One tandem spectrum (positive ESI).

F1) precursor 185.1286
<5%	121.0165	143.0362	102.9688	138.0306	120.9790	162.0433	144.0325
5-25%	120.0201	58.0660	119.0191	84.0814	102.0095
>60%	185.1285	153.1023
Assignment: Likely formula C9H16N2O2 ([M+H]+, ion C9H17N2O2+). CE 27.5.
Annotated peaks: 58.0660 C3H8N+ | 84.0814 C5H10N+ | 153.1023 C8H13N2O+ (loss of CH4O) | 185.1285 C9H17N2O2+ (precursor)

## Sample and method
Study organism: Stemona japonica
Acquired on: Q Exactive
Dataset: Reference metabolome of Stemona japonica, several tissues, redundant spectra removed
